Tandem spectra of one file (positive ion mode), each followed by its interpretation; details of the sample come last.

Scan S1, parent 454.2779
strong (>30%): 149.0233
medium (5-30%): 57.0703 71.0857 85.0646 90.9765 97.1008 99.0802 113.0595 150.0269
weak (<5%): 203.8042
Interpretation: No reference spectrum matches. Ranked ion formulas (unconfirmed): C24H40NO7+, score 0.20. Small ions: 113.0595 C6H9O2+, 99.0802 C6H11O+, 97.1008 C7H13+, 85.0646 C5H9O+, 71.0857 C5H11+, 57.0703 C4H9+. Observed at 513 s.

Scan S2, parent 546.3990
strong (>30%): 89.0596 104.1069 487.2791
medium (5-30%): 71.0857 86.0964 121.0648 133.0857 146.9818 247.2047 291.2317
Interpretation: Tentative composition C29H56NO8+. Estimated probability 0.76. Observed at 503 s.
Assigned peaks: m/z 291.2317 C19H31O2+; m/z 247.2047 C17H27O+; m/z 121.0648 C8H9O+; m/z 71.0857 C5H11+

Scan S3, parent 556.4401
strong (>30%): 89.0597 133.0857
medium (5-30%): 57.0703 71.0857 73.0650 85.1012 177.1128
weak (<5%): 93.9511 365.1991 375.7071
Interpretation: Likely Octaethylene glycol monododecyl ether, CCCCCCCCCCCCOCCOCCOCCOCCOCCOCCOCCOCCO or a close isomer (C28H58O9, [M+NH4]+). Class: Organooxygen compounds. Estimated probability 0.74. Observed at 511 s.
Candidates for C28H58O9 [M+NH4]+, with the chance of each: Octaethylene glycol monododecyl ether, CCCCCCCCCCCCOCCOCCOCCOCCOCCOCCOCCOCCO: 74%; not listed: 26%
Assigned peaks: m/z 177.1128 C8H17O4+; m/z 133.0857 C6H13O3+; m/z 89.0597 C4H9O2+; m/z 85.1012 C6H13+; m/z 73.0650 C4H9O+; m/z 71.0857 C5H11+; m/z 57.0703 C4H9+

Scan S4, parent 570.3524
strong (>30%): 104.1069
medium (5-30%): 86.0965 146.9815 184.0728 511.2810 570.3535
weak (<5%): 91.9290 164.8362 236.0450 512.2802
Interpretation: A weak lead: LPC 20:2, C28H54NO7P, [M+Na]+. Estimated probability 0.53. Observed at 479 s.
Assigned peaks: m/z 570.3535 C28H54NNaO7P+ (precursor); m/z 511.2810 C25H45NaO7P+; m/z 146.9815 C2H5NaO4P+; m/z 104.1069 C5H14NO+; m/z 86.0965 C5H12N+

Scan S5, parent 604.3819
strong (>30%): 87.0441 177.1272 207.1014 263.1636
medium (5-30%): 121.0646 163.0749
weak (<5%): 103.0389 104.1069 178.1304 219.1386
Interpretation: [M+NH4]+ of C34H50O8, probably Cc1cc(CCC(=O)OCCOCCOCCOC(=O)CCc2cc(C)c(O)c(C(C)(C)C)c2)cc(C(C)(C)C)c1O. Class: Benzene and substituted derivatives. Estimated probability 0.85. Observed at 505 s.
Candidates for C34H50O8 [M+NH4]+, with the chance of each: Cc1cc(CCC(=O)OCCOCCOCCOC(=O)CCc2cc(C)c(O)c(C(C)(C)C)c2)cc(C(C)(C)C)c1O: 85%; not listed: 15%
Assigned peaks: m/z 263.1636 C16H23O3+; m/z 207.1014 C12H15O3+; m/z 177.1272 C12H17O+; m/z 163.0749 C10H11O2+; m/z 121.0646 C8H9O+; m/z 87.0441 C4H7O2+

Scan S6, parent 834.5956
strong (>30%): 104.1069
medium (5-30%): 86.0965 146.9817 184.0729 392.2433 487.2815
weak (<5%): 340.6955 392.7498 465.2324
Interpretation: A weak lead: PC 40:6, C48H84NO8P, [M+H]+. A better scan would help confirm this. Estimated probability 0.67. Observed at 488 s.
Assigned peaks: m/z 487.2815 C25H44O7P+; m/z 392.2433 C22H34NO5+; m/z 184.0729 C5H15NO4P+; m/z 104.1069 C5H14NO+; m/z 86.0965 C5H12N+

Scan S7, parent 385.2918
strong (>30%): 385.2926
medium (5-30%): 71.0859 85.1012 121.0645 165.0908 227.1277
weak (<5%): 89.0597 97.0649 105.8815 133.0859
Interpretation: Ion formula C20H42NaO5+; adduct and structure open. Class: Organooxygen compounds. Another ion of the same compound would help confirm this. Estimated probability 0.97. Observed at 516 s.
Assigned peaks: m/z 385.2926 C20H42NaO5+ (precursor); m/z 121.0645 C8H9O+; m/z 97.0649 C6H9O+; m/z 85.1012 C6H13+; m/z 71.0859 C5H11+

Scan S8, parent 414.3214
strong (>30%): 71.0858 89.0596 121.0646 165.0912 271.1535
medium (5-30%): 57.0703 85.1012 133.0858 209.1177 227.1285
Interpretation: Tentatively nonoxynol 4, CCCCCCCCCc1ccc(OCCOCCOCCOCCO)cc1 or a related isomer (C23H40O5, [M+NH4]+). Estimated probability 0.51. Observed at 498 s.
Candidates for C23H40O5 [M+NH4]+, with the chance of each: CCCCCCC(C)(C)c1ccc(OCCOCCOCCOCCO)cc1: 30%; nonoxynol 4, CCCCCCCCCc1ccc(OCCOCCOCCOCCO)cc1: 19%; not listed: 51%
Assigned peaks: m/z 271.1535 C14H23O5+; m/z 227.1285 C12H19O4+; m/z 209.1177 C12H17O3+; m/z 165.0912 C10H13O2+; m/z 121.0646 C8H9O+; m/z 85.1012 C6H13+; m/z 71.0858 C5H11+; m/z 57.0703 C4H9+

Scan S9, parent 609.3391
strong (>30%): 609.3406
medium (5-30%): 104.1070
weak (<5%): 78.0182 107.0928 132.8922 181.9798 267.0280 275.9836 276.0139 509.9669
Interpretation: Tentative composition C34H50NaO8+. Another ion of the same compound would help confirm this. Observed at 513 s.

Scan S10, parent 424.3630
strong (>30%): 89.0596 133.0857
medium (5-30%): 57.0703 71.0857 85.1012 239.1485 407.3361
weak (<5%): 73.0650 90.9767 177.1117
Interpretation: Tentatively Laureth-5, CCCCCCCCCCCCOCCOCCOCCOCCOCCO or a related isomer (C22H46O6, [M+NH4]+). Class: Organooxygen compounds. Estimated probability 0.69. Observed at 514 s.
Candidates for C22H46O6 [M+NH4]+, with the chance of each: Laureth-5, CCCCCCCCCCCCOCCOCCOCCOCCOCCO: 69%; CCCCCC(C)CCCCCOCCOCCOCCOCCOCCO: 7%; CCCCCCCCC(C)CCOCCOCCOCCOCCOCCO: 6%; CCCCCCC(C)CCCCOCCOCCOCCOCCOCCO: 3%; not listed: 15%
Assigned peaks: m/z 407.3361 C22H47O6+; m/z 239.1485 C10H23O6+; m/z 85.1012 C6H13+; m/z 71.0857 C5H11+; m/z 57.0703 C4H9+

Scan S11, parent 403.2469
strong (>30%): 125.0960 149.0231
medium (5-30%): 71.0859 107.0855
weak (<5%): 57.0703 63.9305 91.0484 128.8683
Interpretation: Likely formula C24H34O5 ([M+H]+, ion C24H35O5+). Class: Benzene and substituted derivatives. Estimated probability 0.85. Observed at 507 s.
Assigned peaks: m/z 149.0231 C8H5O3+; m/z 125.0960 C8H13O+; m/z 107.0855 C8H11+; m/z 71.0859 C5H11+; m/z 57.0703 C4H9+

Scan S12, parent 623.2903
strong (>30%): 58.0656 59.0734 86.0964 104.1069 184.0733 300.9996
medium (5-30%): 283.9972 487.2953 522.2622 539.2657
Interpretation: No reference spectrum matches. No confident formula. Small ions: 104.1069 C5H14NO+, 86.0964 C5H12N+, 58.0656 C3H8N+. Possible markers: 104.1069 (choline). Observed at 491 s.

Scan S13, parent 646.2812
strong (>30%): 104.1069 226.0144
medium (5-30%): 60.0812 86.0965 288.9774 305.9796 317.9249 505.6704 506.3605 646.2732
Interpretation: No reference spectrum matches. No confident formula. Small ions: 104.1069 C5H14NO+, 86.0965 C5H12N+, 60.0812 C3H10N+. Possible markers: 104.1069 (choline), 86.0965 (leucine or isoleucine immonium). Observed at 488 s.

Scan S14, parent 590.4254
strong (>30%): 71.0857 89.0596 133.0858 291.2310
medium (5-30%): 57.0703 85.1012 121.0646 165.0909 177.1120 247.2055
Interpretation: Tentatively CCCCCCCCCc1ccc(OCCOCCOCCOCCOCCOCCOCCOCCO)cc1 or a related isomer (C31H56O9, [M+NH4]+). Class: Phenol ethers. Estimated probability 0.52. Observed at 499 s.
Candidates for C31H56O9 [M+NH4]+, with the chance of each: CCCCCCCCCc1ccc(OCCOCCOCCOCCOCCOCCOCCOCCO)cc1: 16%; CCCCCCC(C)(C)c1ccc(OCCOCCOCCOCCOCCOCCOCCOCCO)cc1: 16%; not listed: 68%
Assigned peaks: m/z 291.2310 C19H31O2+; m/z 247.2055 C17H27O+; m/z 165.0909 C10H13O2+; m/z 121.0646 C8H9O+; m/z 85.1012 C6H13+; m/z 71.0857 C5H11+; m/z 57.0703 C4H9+

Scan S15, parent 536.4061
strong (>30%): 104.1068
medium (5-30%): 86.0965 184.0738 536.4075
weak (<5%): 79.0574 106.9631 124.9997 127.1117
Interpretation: Probably LPC O-20:1, C28H58NO6P, as [M+H]+. Estimated probability 0.86. Observed at 514 s.
Assigned peaks: m/z 536.4075 C28H59NO6P+ (precursor); m/z 184.0738 C5H15NO4P+; m/z 124.9997 C2H6O4P+; m/z 104.1068 C5H14NO+; m/z 86.0965 C5H12N+

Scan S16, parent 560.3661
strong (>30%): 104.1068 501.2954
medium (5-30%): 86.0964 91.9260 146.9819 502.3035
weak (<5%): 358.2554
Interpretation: Probably LPC 19:0, C27H56NO7P, as [M+Na]+. Estimated probability 0.88. Observed at 510 s.
Assigned peaks: m/z 501.2954 C24H47NaO7P+; m/z 146.9819 C2H5NaO4P+; m/z 104.1068 C5H14NO+; m/z 86.0964 C5H12N+

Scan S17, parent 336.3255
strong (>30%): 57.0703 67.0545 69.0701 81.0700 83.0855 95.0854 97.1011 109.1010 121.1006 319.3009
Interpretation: A weak lead: FA 22:2 amide, C22H41NO, [M+H]+. Estimated probability 0.92. Observed at 519 s.
Assigned peaks: m/z 121.1006 C9H13+; m/z 109.1010 C8H13+; m/z 97.1011 C7H13+; m/z 95.0854 C7H11+; m/z 83.0855 C6H11+; m/z 81.0700 C6H9+; m/z 69.0701 C5H9+; m/z 67.0545 C5H7+; m/z 57.0703 C4H9+

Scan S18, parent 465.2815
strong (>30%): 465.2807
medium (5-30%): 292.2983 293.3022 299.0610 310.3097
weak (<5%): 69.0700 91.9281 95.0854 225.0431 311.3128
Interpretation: Tentative composition C24H42NaO7+. Another ion of the same compound would help confirm this. Observed at 478 s.

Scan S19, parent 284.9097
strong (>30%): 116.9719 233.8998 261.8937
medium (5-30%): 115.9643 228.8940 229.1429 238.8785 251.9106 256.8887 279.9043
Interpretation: Likely inorganic or metal-containing ion. Estimated probability 0.80. Observed at 505 s.

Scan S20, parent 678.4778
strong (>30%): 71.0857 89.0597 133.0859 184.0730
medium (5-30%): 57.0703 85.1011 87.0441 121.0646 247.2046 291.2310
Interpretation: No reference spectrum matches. Ranked ion formulas (unconfirmed): C35H68NO11+, score 0.62. The first would be C35H64O11 as [M+NH4]+. Under C35H68NO11+: fragments: 291.2310 C19H31O2+, 247.2046 C17H27O+, 133.0859 C6H13O3+, 121.0646 C8H9O+, 89.0597 C4H9O2+, 87.0441 C4H7O2+, 85.1011 C6H13+, 71.0857 C5H11+, 57.0703 C4H9+. Observed at 498 s.

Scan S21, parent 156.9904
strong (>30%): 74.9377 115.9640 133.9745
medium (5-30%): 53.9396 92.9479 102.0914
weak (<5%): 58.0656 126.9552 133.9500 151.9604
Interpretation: Likely inorganic or metal-containing ion. Estimated probability 0.80. Observed at 496 s.

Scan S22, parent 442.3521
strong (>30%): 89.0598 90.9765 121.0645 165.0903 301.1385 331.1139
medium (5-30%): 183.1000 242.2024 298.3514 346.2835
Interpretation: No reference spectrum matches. No confident formula. Small ions: 121.0645 C8H9O+, 89.0598 C4H9O2+. Possible markers: 89.0598 (polyethylene glycol unit). Observed at 505 s.

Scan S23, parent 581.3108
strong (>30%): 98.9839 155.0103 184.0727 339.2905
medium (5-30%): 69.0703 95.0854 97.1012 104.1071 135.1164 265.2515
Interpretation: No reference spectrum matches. No confident formula. Small ions: 135.1164 C10H15+, 104.1071 C5H14NO+, 97.1012 C7H13+, 95.0854 C7H11+, 69.0703 C5H9+. Possible markers: 104.1071 (choline). Observed at 484 s.

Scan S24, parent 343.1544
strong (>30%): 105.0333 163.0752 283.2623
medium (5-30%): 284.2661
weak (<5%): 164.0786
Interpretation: Likely formula C20H22O5 ([M+H]+, ion C20H23O5+). Class: Benzene and substituted derivatives. A better scan would help confirm this. Estimated probability 0.72. Observed at 485 s.
Candidates for C20H22O5 [M+H]+, with the chance of each: Di(propylene glycol) dibenzoate, CC(COCC(C)OC(=O)c1ccccc1)OC(=O)c1ccccc1: 30%; 3-(3-benzoyloxypropoxy)propyl benzoate, O=C(OCCCOCCCOC(=O)c1ccccc1)c1ccccc1: 17%; 2-(2-benzoyloxypropoxy)propyl benzoate, CC(COC(=O)c1ccccc1)OCC(C)OC(=O)c1ccccc1: 8%; 2-(1-benzoyloxypropan-2-yloxy)propyl benzoate, CC(COC(=O)c1ccccc1)OC(C)COC(=O)c1ccccc1: 3%; not listed: 42%
Assigned peaks: m/z 163.0752 C10H11O2+; m/z 105.0333 C7H5O+

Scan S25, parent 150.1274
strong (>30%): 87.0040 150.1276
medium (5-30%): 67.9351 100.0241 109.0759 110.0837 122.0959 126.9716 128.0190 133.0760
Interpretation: Tentative composition C10H16N+. Observed at 500 s.

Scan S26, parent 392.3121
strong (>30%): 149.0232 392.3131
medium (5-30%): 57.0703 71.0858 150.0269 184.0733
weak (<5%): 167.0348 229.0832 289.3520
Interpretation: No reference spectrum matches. No confident formula. Small ions: 71.0858 C5H11+, 57.0703 C4H9+. Observed at 506 s.

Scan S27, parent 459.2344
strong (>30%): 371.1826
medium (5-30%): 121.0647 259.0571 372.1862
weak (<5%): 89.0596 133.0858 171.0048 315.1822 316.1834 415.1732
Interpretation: Tentative composition C24H36NaO7+. Estimated probability 0.66. Observed at 512 s.
Assigned peaks: m/z 371.1826 C20H28NaO5+; m/z 259.0571 C12H12NaO5+; m/z 121.0647 C8H9O+

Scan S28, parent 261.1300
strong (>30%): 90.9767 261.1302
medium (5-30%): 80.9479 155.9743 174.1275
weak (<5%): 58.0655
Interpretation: Tentative composition C10H22NaO6+. Another ion of the same compound would help confirm this. Observed at 520 s.

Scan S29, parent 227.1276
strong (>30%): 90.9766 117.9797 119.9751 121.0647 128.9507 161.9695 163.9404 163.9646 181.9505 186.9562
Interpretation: Tentative composition C12H19O4+. Possibly formed in the source. Some main peaks are unassigned, so the spectrum may be mixed. Observed at 503 s.

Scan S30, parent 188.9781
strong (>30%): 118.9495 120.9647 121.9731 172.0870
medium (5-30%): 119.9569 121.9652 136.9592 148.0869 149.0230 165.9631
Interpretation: Likely inorganic or metal-containing ion. Estimated probability 0.80. Observed at 497 s.

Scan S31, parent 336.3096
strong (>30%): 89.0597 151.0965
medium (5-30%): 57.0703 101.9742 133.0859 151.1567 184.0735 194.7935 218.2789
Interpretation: Likely Triethylene Glycol Monododecyl Ether, CCCCCCCCCCCCOCCOCCOCCO or a close isomer (C18H38O4, [M+NH4]+). Class: Organooxygen compounds. Estimated probability 0.76. Observed at 508 s.
Candidates for C18H38O4 [M+NH4]+, with the chance of each: Triethylene Glycol Monododecyl Ether, CCCCCCCCCCCCOCCOCCOCCO: 76%; 2-[2-(2-dodecan-2-yloxyethoxy)ethoxy]ethanol, CCCCCCCCCCC(C)OCCOCCOCCO: 5%; 2-[2-(2-dodecan-3-yloxyethoxy)ethoxy]ethanol, CCCCCCCCCC(CC)OCCOCCOCCO: 4%; not listed: 15%
Assigned peaks: m/z 151.0965 C6H15O4+; m/z 57.0703 C4H9+

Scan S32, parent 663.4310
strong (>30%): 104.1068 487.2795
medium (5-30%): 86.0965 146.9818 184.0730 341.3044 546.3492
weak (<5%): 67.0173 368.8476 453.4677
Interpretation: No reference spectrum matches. No confident formula. Small ions: 104.1068 C5H14NO+, 86.0965 C5H12N+. Possible markers: 104.1068 (choline). Observed at 493 s.

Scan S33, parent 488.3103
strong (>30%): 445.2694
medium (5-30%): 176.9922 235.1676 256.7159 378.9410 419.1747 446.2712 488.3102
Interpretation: A weak lead: LPE O-18:1, C23H48NO6P, [M+Na]+. Estimated probability 0.70. Observed at 500 s.
Assigned peaks: m/z 488.3102 C23H48NNaO6P+ (precursor); m/z 445.2694 C21H43NaO6P+; m/z 235.1676 C13H24NaO2+; m/z 176.9922 C3H7NaO5P+

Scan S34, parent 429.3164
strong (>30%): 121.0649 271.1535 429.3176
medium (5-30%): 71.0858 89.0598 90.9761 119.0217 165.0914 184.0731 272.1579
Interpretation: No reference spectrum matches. No confident formula. Small ions: 165.0914 C10H13O2+, 121.0649 C8H9O+, 89.0598 C4H9O2+, 71.0858 C5H11+. Possible markers: 89.0598 (polyethylene glycol unit). Observed at 515 s.

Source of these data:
Organism or sample type: Homo sapiens
MS platform: Q Exactive
Study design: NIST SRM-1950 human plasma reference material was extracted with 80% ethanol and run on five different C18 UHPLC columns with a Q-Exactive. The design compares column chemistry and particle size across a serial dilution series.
Material: serum (NIST SRM 1950)
Extract: 80% ethanol
Dose: dilution factor 1
Method: Luna 1.6 um C18 Polar
Dataset: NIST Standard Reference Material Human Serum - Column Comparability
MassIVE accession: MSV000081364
